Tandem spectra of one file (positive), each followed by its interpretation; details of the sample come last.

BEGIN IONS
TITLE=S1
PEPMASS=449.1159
270.0924 51
281.0833 446
282.0863 98
286.0685 48 C19H12NS+
303.0725 51
314.0629 438 C20H12NOS+
315.0683 136
318.0927 47
330.0586 175 C20H12NO2S+
331.0659 488 C20H13NO2S+•
332.0678 108
346.0889 570 C21H16NO2S+
347.0935 182
449.1158 999 C24H21N2O5S+ (precursor)
END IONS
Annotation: Best ion formula, uncertain: C24H21N2O5S+. Observed at 561 s.

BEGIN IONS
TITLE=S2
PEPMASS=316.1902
173.0835 176 C11H11NO+•
174.0891 37
186.0916 71 C12H12NO+
202.0855 99 C12H12NO2+
203.0897 25
231.0808 29
316.1904 999 C19H26NO3+ (precursor)
END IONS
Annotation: Ion C19H26NO3+, likely [M+H]+ of C19H25NO3; structure open. Observed at 563 s.

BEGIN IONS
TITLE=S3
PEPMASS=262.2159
120.0809 147 C8H10N+
146.0961 532 C10H12N+
150.0914 703 C9H12NO+
151.0985 925 C9H13NO+•
262.2157 999 C17H28NO+ (precursor)
END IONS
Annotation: Ion C17H28NO+, likely [M+H]+ of C17H27NO; structure open. Observed at 564 s.
Chance of each structure for C17H27NO [M+H]+: 2-[4-(4-butylpiperidin-1-yl)phenyl]ethanol, CCCCC1CCN(c2ccc(CCO)cc2)CC1: 13%; 6-(3,7-dimethyloct-6-enyl)-2,3-dimethyl-1H-pyridin-4-one, CC(C)=CCCC(C)CCc1cc(=O)c(C)c(C)[nH]1: 3%; none of these: 84%

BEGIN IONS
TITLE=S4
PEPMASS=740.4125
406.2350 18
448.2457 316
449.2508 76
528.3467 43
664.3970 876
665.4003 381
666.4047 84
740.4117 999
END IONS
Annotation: Ranked ion formulas (unconfirmed): C43H59NNaO8+, score 0.09. Observed at 566 s.

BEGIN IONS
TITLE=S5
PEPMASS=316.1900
173.0829 147 C11H11NO+•
174.0901 34
186.0902 55 C12H12NO+
202.0860 100 C12H12NO2+
214.0861 31 C13H12NO2+
316.1901 999 C19H26NO3+ (precursor)
END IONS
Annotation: Ion C19H26NO3+, likely [M+H]+ of C19H25NO3; structure open. Observed at 566 s.

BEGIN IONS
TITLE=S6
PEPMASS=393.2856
209.1285 62 C11H17N2O2+
218.1288 30
275.1760 56 C16H23N2O2+
292.2012 143 C16H26N3O2+
293.1869 66
302.1866 168 C19H26O3+•
303.1894 24
376.2594 999 C21H34N3O3+
377.2629 231
378.2650 21
END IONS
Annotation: Tentatively CC(C)(C)C(=O)Nc1cc(NC(=O)C(C)(C)C)cc(NC(=O)C(C)(C)C)c1 (C21H33N3O3, [M+NH4]+). Observed at 571 s.
Chance of each structure for C21H33N3O3 [M+NH4]+: CC(C)(C)C(=O)Nc1cc(NC(=O)C(C)(C)C)cc(NC(=O)C(C)(C)C)c1: 67%; N-[3,5-bis(2-methylbutanoylamino)phenyl]-2-methylbutanamide, CCC(C)C(=O)Nc1cc(NC(=O)C(C)CC)cc(NC(=O)C(C)CC)c1: 5%; none of these: 28%

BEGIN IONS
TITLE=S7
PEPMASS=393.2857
209.1283 70 C11H17N2O2+
218.1302 37
275.1755 55 C16H23N2O2+
292.2022 133 C16H26N3O2+
293.1871 106
294.1893 21
302.1858 184
303.1890 35
358.2477 23
376.2595 999 C21H34N3O3+
377.2621 263
378.2689 22
END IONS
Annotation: Tentatively CC(C)(C)C(=O)Nc1cc(NC(=O)C(C)(C)C)cc(NC(=O)C(C)(C)C)c1 (C21H33N3O3, [M+NH4]+). Class: Benzene and substituted derivatives. Observed at 572 s.
Chance of each structure for C21H33N3O3 [M+NH4]+: CC(C)(C)C(=O)Nc1cc(NC(=O)C(C)(C)C)cc(NC(=O)C(C)(C)C)c1: 67%; N-[3,5-bis(2-methylbutanoylamino)phenyl]-2-methylbutanamide, CCC(C)C(=O)Nc1cc(NC(=O)C(C)CC)cc(NC(=O)C(C)CC)c1: 5%; none of these: 28%

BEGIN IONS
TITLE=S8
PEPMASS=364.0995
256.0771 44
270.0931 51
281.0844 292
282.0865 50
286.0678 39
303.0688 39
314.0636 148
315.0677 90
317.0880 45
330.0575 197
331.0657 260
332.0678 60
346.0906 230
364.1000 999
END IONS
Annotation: Ion C21H18NO3S+, likely [M+H]+ of C21H17NO3S; structure open. Observed at 573 s.

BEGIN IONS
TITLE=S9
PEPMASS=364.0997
256.0754 55 C18H10NO+
270.0902 59 C19H12NO+
281.0835 391 C20H11NO+•
282.0876 96
286.0677 42 C19H12NS+
303.0710 59 C19H13NOS+•
314.0633 263 C20H12NOS+
315.0679 92
330.0576 194 C20H12NO2S+
331.0649 359 C20H13NO2S+•
332.0677 60
346.0891 205 C21H16NO2S+
347.0918 36
364.0992 999 C21H18NO3S+ (precursor)
END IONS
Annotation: Ion C21H18NO3S+, likely [M+H]+ of C21H17NO3S; structure open. Observed at 574 s.

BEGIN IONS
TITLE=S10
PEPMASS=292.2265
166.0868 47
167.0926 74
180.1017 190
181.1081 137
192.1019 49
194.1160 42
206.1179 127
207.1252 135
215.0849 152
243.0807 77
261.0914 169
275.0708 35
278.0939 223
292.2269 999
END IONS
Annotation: Ion C18H30NO2+, likely [M+H]+ of C18H29NO2; structure open. Observed at 577 s.

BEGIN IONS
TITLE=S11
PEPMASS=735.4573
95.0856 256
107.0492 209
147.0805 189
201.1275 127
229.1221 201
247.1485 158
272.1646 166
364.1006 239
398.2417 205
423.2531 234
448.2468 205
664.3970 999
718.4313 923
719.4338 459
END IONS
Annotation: Neutral losses: NH3 to 718.4313. By mass alone: 107.0492 C7H7O+, 95.0856 C7H11+. Observed at 579 s.

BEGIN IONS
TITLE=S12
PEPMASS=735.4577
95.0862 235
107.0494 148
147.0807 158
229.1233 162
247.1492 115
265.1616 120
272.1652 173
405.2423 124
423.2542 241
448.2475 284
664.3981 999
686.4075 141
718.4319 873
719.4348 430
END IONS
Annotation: Neutral losses: NH3 to 718.4319. By mass alone: 107.0494 C7H7O+. Observed at 582 s.

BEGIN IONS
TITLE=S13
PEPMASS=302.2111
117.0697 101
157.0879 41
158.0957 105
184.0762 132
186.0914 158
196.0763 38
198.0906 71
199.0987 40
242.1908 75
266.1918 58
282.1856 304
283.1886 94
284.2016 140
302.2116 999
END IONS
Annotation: Neutral losses: H2O to 284.2016, C2H4O2 to 242.1908. By mass alone: 117.0697 C9H9+. Observed at 582 s.

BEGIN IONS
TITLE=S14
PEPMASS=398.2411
84.0820 14
97.0643 23 C6H9O+
113.0589 18 C6H9O2+
125.0595 139 C7H9O2+
140.0936 15
167.1440 12
249.1593 32 C14H21N2O2+
251.1990 25 C14H25N3O+•
320.2447 19 C19H32N2O2+•
356.0709 181
357.0717 21
398.2413 999 C21H33N3NaO3+ (precursor)
END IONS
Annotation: The ion is C21H33N3NaO3+. Class: Benzene and substituted derivatives. This ion alone may not settle the call. Observed at 583 s.

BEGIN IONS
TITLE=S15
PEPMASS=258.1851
130.0649 9
144.0806 38 C10H10N+
145.0869 13
172.0766 8
173.0834 313 C11H11NO+•
174.0878 46
186.0910 58 C12H12NO+ from *CCc1[nH]c2ccccc2c(=O)c1C
187.0981 20
256.1714 7
258.1850 999 C17H24NO+ (precursor)
END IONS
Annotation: Likely HMHQ, CCCCCCCc1[nH]c2ccccc2c(=O)c1C (C17H23NO, [M+H]+). Observed at 585 s.
Chance of each structure for C17H23NO [M+H]+: HMHQ, CCCCCCCc1[nH]c2ccccc2c(=O)c1C: 83%; none of these: 17%

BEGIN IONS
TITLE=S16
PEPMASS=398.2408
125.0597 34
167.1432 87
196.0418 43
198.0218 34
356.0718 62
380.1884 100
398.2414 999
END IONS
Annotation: The ion is C21H33N3NaO3+. This ion alone may not settle the call. Observed at 588 s.

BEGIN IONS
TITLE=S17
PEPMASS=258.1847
130.0651 10
144.0807 38 C10H10N+
145.0884 11
160.0762 7
172.0750 7
173.0835 329 C11H11NO+•
174.0875 43
186.0914 58 C12H12NO+ from *CCc1[nH]c2ccccc2c(=O)c1C
187.0980 23
258.1852 999 C17H24NO+ (precursor)
END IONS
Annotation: Likely HMHQ, CCCCCCCc1[nH]c2ccccc2c(=O)c1C (C17H23NO, [M+H]+). Observed at 588 s.
Chance of each structure for C17H23NO [M+H]+: HMHQ, CCCCCCCc1[nH]c2ccccc2c(=O)c1C: 83%; none of these: 17%

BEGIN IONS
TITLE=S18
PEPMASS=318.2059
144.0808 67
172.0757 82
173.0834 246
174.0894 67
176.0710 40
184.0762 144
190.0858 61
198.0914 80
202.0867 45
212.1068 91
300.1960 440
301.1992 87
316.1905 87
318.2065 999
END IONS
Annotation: Neutral losses: H2O to 300.1960. By mass alone: 144.0808 C10H10N+. Observed at 588 s.

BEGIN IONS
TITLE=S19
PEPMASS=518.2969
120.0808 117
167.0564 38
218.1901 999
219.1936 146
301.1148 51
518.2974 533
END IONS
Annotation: By mass alone: 120.0808 C8H10N+. Observed at 589 s.

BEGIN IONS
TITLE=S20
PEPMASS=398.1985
97.0644 62 C6H9O+
97.1015 50 C7H13+
125.0598 268 C7H9O2+
167.1431 258 C11H19O+
196.0422 66 C9H10NO2S+
198.0217 140 C8H8NO3S+
207.1747 88 C14H23O+
216.0347 57
279.1960 82 C17H27O3+
350.1827 48
379.2981 48
380.1901 284
381.1952 68
398.2000 999 C20H32NO5S+ (precursor)
END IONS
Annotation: Best ion formula, uncertain: C20H32NO5S+. A better scan would help confirm this. Observed at 591 s.

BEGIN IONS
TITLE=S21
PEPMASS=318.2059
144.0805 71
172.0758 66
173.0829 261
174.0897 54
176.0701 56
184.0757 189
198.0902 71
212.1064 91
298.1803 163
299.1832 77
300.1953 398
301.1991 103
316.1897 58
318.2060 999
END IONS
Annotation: Neutral losses: H2O to 300.1953. Ranked ion formulas (unconfirmed): C19H28NO3+, score 0.95. The first would be C19H27NO3 as [M+H]+. Assuming C19H28NO3+: peaks explained: 300.1953 C19H26NO2+, 176.0701 C10H10NO2+, 172.0758 C11H10NO+, 144.0805 C10H10N+. Observed at 591 s.

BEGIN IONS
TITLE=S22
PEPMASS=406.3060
84.0805 81 C5H10N+
120.0804 178 C8H10N+
128.0701 52 C6H10NO2+
134.0603 95 C8H8NO+
148.0755 302 C9H10NO+
162.0909 41 C10H12NO+
218.1899 999 C15H24N+
219.1924 87
220.2045 65
232.2051 55 C16H26N+
260.2007 266 C17H26NO+
261.2032 46
278.2127 77
406.3057 949 C23H40N3O3+ (precursor)
END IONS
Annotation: Best ion formula, uncertain: C23H40N3O3+. Observed at 592 s.

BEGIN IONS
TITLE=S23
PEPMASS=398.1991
83.0851 58 C6H11+
125.0596 360 C7H9O2+
167.1438 180 C11H19O+
196.0417 64 C9H10NO2S+
198.0229 106
207.1737 57 C14H23O+
216.0326 55 C8H10NO4S+
251.2001 101 C16H27O2+
279.1950 78 C17H27O3+
379.2951 109
380.1888 251 C20H30NO4S+
381.1927 59
396.1823 94
398.1991 999 C20H32NO5S+ (precursor)
END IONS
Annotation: Best ion formula, uncertain: C20H32NO5S+. A better scan would help confirm this. Observed at 592 s.

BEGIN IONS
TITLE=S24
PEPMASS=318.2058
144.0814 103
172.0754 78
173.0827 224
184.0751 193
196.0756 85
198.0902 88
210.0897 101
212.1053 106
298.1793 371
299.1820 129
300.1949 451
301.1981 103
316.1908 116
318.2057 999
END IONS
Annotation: Neutral losses: H2O to 300.1949. Observed at 593 s.

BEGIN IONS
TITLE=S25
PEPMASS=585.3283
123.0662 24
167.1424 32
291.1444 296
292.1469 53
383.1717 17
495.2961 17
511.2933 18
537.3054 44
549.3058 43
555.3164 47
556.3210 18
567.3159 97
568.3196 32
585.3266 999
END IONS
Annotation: By mass alone: 167.1424 C11H19O+, 123.0662 C5H7N4+. Observed at 593 s.

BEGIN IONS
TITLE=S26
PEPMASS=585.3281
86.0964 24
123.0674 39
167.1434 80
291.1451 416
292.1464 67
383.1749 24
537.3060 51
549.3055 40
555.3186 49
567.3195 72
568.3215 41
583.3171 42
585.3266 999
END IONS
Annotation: Neutral losses: CH2O to 555.3186. By mass alone: 86.0964 C5H12N+. Observed at 595 s.

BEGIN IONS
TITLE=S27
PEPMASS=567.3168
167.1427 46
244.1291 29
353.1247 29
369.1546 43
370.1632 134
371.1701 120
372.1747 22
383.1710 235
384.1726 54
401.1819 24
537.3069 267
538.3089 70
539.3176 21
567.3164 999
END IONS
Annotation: Neutral losses: CH2O to 537.3069. By mass alone: 167.1427 C11H19O+. Observed at 598 s.

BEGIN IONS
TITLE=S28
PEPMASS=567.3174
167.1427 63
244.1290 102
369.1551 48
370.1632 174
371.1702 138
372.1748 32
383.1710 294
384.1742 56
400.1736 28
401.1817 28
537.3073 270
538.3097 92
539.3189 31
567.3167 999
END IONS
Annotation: Neutral losses: CH2O to 537.3073. By mass alone: 167.1427 C11H19O+. Observed at 601 s.

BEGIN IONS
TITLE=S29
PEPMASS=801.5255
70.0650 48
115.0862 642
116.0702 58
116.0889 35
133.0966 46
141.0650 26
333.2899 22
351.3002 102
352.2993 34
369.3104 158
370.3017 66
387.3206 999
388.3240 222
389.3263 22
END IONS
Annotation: By mass alone: 116.0702 C5H10NO2+, 115.0862 C5H11N2O+. Observed at 612 s.

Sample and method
Organism: Burkholderia
Instrument: impact
Extract: solid-phase extraction
Medium: LB
Strain: Burkholderia multivorans CF-1
Time: 48 h
Title: Burkholderia trimethoprim LB
Accession: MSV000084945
